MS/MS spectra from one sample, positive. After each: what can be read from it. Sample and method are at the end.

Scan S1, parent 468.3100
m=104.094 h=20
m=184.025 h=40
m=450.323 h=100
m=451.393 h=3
Tentative composition C22H47NO7P+. Much of the strong signal is not assigned to this ion. RT 6.3 min.

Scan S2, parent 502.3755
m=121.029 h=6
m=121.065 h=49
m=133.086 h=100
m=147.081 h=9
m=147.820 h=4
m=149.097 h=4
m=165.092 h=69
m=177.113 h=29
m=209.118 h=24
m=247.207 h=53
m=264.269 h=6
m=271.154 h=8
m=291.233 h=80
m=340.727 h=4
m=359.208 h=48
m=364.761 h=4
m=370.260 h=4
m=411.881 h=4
[M+NH4]+ of C27H48O7; a weak lead is CCCCCCCCCc1ccc(OCCOCCOCCOCCOCCOCCO)cc1 or something close to it. Class: Benzene and substituted derivatives. RT 6.4 min.
Possible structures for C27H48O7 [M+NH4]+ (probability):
CCCCCCCCCc1ccc(OCCOCCOCCOCCOCCOCCO)cc1 (37%)
CCCCCCC(C)(C)c1ccc(OCCOCCOCCOCCOCCOCCO)cc1 (29%)
CCC(C)CCC(CC)c1ccc(OCCOCCOCCOCCOCCOCCO)cc1 (4%)
something else (30%)
Peak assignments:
m/z 370.260 C20H36NO5+ (loss of C7H16O2)
m/z 359.208 C18H31O7+ (loss of C9H21N)
m/z 264.269 C18H34N+
m/z 247.207 C17H27O+
m/z 209.118 C12H17O3+
m/z 165.092 C10H13O2+
m/z 149.097 C10H13O+
m/z 147.081 C10H11O+
m/z 121.065 C8H9O+
m/z 121.029 C7H5O2+

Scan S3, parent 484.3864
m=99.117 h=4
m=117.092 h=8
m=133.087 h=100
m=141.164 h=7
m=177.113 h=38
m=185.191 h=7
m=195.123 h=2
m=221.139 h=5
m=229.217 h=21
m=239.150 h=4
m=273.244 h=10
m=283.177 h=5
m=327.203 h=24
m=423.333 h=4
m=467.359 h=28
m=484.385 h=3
[M+NH4]+ of C24H50O8; a weak lead is CCCCCCCCCCOCCOCCOCCOCCOCCOCCOCCO or something close to it. Class: Organooxygen compounds. RT 6.1 min.
Possible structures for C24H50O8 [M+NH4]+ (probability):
CCCCCCCCCCOCCOCCOCCOCCOCCOCCOCCO (56%)
CC(C)CCCCCCCOCCOCCOCCOCCOCCOCCOCCO (4%)
something else (40%)
Peak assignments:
m/z 484.385 C24H54NO8+ (precursor)
m/z 467.359 C24H51O8+ (loss of NH3)
m/z 327.203 C14H31O8+ (loss of C10H23N)
m/z 283.177 C12H27O7+
m/z 239.150 C10H23O6+
m/z 229.217 C14H29O2+
m/z 221.139 C10H21O5+
m/z 185.191 C12H25O+
m/z 177.113 C8H17O4+
m/z 141.164 C10H21+
m/z 133.087 C6H13O3+
m/z 117.092 C6H13O2+
m/z 99.117 C7H15+

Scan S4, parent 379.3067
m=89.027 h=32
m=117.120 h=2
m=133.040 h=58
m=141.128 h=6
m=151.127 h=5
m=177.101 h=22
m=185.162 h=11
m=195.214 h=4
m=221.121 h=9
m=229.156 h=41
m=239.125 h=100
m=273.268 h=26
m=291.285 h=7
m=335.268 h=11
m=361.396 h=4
Composition C20H43O6+; not identified further. A better scan would help confirm this. Much of the strong signal is not assigned to this ion. RT 6.3 min.

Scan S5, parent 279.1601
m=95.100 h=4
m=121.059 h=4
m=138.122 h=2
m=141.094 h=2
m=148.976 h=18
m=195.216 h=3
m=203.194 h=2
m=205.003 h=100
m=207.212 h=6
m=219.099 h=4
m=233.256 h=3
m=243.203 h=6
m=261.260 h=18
Composition C16H23O4+; not identified further. A better scan would help confirm this. Much of the strong signal is not assigned to this ion. RT 6.2 min.

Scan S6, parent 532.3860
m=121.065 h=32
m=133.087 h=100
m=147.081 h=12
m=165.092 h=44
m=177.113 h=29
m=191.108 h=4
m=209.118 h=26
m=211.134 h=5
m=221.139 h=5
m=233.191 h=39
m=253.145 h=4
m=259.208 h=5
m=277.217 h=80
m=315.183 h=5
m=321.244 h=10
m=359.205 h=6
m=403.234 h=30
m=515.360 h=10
[M+NH4]+ of C28H50O8, probably CC(C)(C)CC(C)(C)c1ccc(OCCOCCOCCOCCOCCOCCOCCO)cc1. Class: Benzene and substituted derivatives. RT 6.1 min.
Possible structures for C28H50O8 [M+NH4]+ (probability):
CC(C)(C)CC(C)(C)c1ccc(OCCOCCOCCOCCOCCOCCOCCO)cc1 (74%)
something else (26%)
Peak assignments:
m/z 515.360 C28H51O8+ (loss of NH3)
m/z 403.234 C20H35O8+ from *c1ccc(OCCOCCOCCOCCOCCOCCOCCO)cc1
m/z 277.217 C18H29O2+ from *CCOCCOc1ccc(C(C)(C)CC(C)(C)C)cc1
m/z 233.191 C16H25O+ from *CCOc1ccc(C(C)(C)CC(C)(C)C)cc1
m/z 211.134 C12H19O3+
m/z 209.118 C12H17O3+
m/z 191.108 C12H15O2+
m/z 165.092 C10H13O2+
m/z 147.081 C10H11O+
m/z 121.065 C8H9O+

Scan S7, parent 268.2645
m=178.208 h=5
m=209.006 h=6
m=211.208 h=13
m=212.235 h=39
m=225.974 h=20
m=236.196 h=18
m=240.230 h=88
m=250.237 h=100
Tentative composition C17H34NO+. A better scan would help confirm this. Much of the strong signal is not assigned to this ion. RT 6.2 min.

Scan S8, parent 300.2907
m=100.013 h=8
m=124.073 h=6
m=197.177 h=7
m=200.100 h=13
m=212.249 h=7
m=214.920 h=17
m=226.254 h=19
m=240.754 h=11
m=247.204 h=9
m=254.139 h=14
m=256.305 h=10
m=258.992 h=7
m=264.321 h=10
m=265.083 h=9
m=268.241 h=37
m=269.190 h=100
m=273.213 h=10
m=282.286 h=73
Likely formula C18H37NO2 ([M+H]+, ion C18H38NO2+). Much of the strong signal is not assigned to this ion. RT 6.2 min.

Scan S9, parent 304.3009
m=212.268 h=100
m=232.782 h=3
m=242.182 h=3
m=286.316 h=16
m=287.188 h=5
Tentative composition C21H38N+. Much of the strong signal is not assigned to this ion. RT 6.3 min.

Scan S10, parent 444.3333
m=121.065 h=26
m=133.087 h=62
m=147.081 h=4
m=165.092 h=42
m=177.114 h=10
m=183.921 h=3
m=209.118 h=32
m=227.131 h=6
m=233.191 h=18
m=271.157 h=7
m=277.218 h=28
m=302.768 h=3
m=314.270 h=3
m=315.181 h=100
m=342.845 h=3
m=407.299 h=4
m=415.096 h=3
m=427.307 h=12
[M+NH4]+ of C24H42O6, probably CC(C)(C)CC(C)(C)c1ccc(OCCOCCOCCOCCOCCO)cc1. Class: Benzene and substituted derivatives. RT 6.3 min.
Possible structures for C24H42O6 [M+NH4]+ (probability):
CC(C)(C)CC(C)(C)c1ccc(OCCOCCOCCOCCOCCO)cc1 (71%)
CCCCCC(C)(C)c1ccc(OCCOCCOCCOCCOCCO)cc1 (4%)
something else (25%)
Peak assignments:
m/z 427.307 C24H43O6+ (loss of NH3)
m/z 315.181 C16H27O6+ from *c1ccc(OCCOCCOCCOCCOCCO)cc1
m/z 233.191 C16H25O+ from *CCOc1ccc(C(C)(C)CC(C)(C)C)cc1
m/z 209.118 C12H17O3+
m/z 165.092 C10H13O2+
m/z 147.081 C10H11O+
m/z 121.065 C8H9O+

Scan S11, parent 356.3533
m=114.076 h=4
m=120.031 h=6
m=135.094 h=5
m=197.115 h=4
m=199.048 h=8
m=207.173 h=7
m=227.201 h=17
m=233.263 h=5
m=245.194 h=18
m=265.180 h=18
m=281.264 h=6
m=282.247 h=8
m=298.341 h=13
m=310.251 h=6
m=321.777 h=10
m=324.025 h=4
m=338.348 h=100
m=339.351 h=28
Tentative composition C22H46NO2+. RT 6.4 min.

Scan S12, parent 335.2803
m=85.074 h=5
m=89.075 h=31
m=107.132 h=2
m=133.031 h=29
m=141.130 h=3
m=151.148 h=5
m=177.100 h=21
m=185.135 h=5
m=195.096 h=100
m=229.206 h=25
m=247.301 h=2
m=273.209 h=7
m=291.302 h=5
Composition C18H39O5+; not identified further. A better scan would help confirm this. Much of the strong signal is not assigned to this ion. RT 6.5 min.

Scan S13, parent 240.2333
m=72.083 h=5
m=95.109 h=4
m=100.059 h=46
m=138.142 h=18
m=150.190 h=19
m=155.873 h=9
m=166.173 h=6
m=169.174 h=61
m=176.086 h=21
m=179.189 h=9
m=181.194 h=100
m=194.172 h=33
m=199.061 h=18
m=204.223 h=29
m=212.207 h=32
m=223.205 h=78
Tentative composition C15H30NO+. A better scan would help confirm this. Much of the strong signal is not assigned to this ion. RT 6.0 min.

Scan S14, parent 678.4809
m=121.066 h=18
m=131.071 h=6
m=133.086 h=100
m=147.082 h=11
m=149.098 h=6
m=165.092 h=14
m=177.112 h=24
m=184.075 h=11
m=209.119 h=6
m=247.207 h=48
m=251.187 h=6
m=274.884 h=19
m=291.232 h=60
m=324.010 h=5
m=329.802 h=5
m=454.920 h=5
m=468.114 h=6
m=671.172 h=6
[M+NH4]+ of C35H64O11; a weak lead is CCCCCCCCCc1ccc(OCCOCCOCCOCCOCCOCCOCCOCCOCCOCCO)cc1 or something close to it. RT 6.4 min.
Possible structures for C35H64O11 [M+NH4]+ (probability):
CCCCCCCCCc1ccc(OCCOCCOCCOCCOCCOCCOCCOCCOCCOCCO)cc1 (34%)
CC(C)CC(C)CC(C)c1ccc(OCCOCCOCCOCCOCCOCCOCCOCCOCCOCCO)cc1 (6%)
CCC(C)CCC(CC)c1ccc(OCCOCCOCCOCCOCCOCCOCCOCCOCCOCCO)cc1 (6%)
CCCCCCC(C)(C)c1ccc(OCCOCCOCCOCCOCCOCCOCCOCCOCCOCCO)cc1 (4%)
CC(C)CCCCCCc1ccc(OCCOCCOCCOCCOCCOCCOCCOCCOCCOCCO)cc1 (3%)
something else (47%)
Peak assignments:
m/z 291.232 C19H31O2+
m/z 247.207 C17H27O+
m/z 209.119 C12H17O3+
m/z 177.112 C8H17O4+
m/z 165.092 C10H13O2+
m/z 149.098 C10H13O+
m/z 147.082 C10H11O+
m/z 133.086 C6H13O3+
m/z 131.071 C6H11O3+
m/z 121.066 C8H9O+

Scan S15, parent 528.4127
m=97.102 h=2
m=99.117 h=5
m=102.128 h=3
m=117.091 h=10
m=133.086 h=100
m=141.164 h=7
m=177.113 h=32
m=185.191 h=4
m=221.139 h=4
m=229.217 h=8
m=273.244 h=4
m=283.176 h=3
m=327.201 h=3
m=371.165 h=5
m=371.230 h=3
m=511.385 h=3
[M+NH4]+ of C26H54O9; a weak lead is CCCCCCCCCCOCCOCCOCCOCCOCCOCCOCCOCCO or something close to it. Class: Organooxygen compounds. RT 6.0 min.
Possible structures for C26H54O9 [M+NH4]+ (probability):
CCCCCCCCCCOCCOCCOCCOCCOCCOCCOCCOCCO (53%)
CC(C)CCCCCCCOCCOCCOCCOCCOCCOCCOCCOCCO (4%)
something else (43%)
Peak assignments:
m/z 229.217 C14H29O2+
m/z 177.113 C8H17O4+
m/z 141.164 C10H21+
m/z 133.086 C6H13O3+
m/z 117.091 C6H13O2+
m/z 99.117 C7H15+

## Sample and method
Source: Homo sapiens
Mass spectrometer: LTQ Orbitrap Velos
Time: 48 h
Material: cells
Treatment: viral protein NSP11 plasmid
Strain: HEK293T
Project: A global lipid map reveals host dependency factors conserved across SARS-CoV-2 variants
